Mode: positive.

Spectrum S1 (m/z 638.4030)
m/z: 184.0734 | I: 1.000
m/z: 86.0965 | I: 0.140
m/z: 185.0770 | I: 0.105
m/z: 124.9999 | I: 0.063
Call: A weak lead: PC 23:1;O2, C31H60NO10P, [M+H]+. It comes off at 7.0 min.
Annotated peaks: m/z 86.0965 C5H12N+; m/z 124.9999 C2H6O4P+; m/z 184.0734 C5H15NO4P+

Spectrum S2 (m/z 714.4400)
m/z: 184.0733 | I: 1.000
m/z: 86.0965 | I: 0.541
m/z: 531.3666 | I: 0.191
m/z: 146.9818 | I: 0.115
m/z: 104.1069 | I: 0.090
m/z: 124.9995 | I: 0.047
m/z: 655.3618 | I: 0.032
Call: Low-mass fragments fit 104.1069 C5H14NO+, 86.0965 C5H12N+. It comes off at 6.9 min.

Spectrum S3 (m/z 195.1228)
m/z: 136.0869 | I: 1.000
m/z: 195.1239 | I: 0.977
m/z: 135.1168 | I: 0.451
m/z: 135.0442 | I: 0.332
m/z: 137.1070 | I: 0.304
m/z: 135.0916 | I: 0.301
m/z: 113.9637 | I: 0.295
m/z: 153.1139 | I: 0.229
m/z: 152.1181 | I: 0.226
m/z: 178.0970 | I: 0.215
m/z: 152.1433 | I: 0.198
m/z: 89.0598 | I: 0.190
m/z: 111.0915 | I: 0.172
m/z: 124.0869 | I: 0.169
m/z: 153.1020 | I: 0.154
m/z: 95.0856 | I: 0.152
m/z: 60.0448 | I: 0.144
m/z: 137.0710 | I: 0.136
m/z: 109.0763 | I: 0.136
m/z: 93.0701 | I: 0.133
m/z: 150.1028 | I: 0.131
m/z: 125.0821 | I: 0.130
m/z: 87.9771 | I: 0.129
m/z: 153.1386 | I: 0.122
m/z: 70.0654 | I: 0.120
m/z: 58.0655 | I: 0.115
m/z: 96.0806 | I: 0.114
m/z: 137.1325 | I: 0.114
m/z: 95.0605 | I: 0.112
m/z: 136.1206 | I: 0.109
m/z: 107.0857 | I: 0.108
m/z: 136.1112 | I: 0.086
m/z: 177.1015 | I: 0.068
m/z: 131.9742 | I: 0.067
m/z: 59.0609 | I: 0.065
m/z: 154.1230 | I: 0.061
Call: Likely formula C9H14N4O ([M+H]+, ion C9H15N4O+). It comes off at 11.8 min.
Annotated peaks: m/z 58.0655 C3H8N+; m/z 59.0609 C2H7N2+; m/z 60.0448 C2H6NO+; m/z 70.0654 C4H8N+; m/z 93.0701 C7H9+; m/z 95.0605 C5H7N2+; m/z 95.0856 C7H11+; m/z 96.0806 C6H10N+ (loss of C3H5N3O); m/z 109.0763 C6H9N2+ (loss of C3H6N2O); m/z 111.0915 C6H11N2+ (loss of C3H4N2O); m/z 124.0869 C6H10N3+ (loss of C3H5NO); m/z 125.0821 C5H9N4+ (loss of C4H6O); m/z 135.0916 C8H11N2+ (loss of CH4N2O); m/z 136.0869 C7H10N3+ (loss of C2H5NO); m/z 137.0710 C7H9N2O+ (loss of C2H6N2); m/z 137.1070 C8H13N2+ (loss of CH2N2O); m/z 150.1028 C8H12N3+ (loss of CH3NO); m/z 152.1181 C8H14N3+ (loss of HNCO); m/z 153.1020 C8H13N2O+ (loss of CH2N2); m/z 153.1139 C7H13N4+ (loss of C2H2O); m/z 178.0970 C9H12N3O+ (loss of NH3); m/z 195.1239 precursor

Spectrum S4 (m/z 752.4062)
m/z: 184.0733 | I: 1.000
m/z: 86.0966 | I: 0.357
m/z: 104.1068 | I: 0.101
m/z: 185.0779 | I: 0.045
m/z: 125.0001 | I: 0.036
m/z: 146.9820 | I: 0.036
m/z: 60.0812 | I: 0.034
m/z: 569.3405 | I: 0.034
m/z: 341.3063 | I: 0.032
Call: Low-mass fragments fit 104.1068 C5H14NO+, 86.0966 C5H12N+. It comes off at 6.8 min.

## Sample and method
Source: Mus musculus
Acquired on: Q Exactive
Study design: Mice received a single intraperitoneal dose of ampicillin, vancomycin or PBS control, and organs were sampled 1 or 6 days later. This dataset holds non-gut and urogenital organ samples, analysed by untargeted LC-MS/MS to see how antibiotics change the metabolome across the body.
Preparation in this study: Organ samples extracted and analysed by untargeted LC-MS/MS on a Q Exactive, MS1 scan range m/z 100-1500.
Sex: female
Data set: ABX 3D Mouse Plates 22-28
Tags: 3DMouse
Accession: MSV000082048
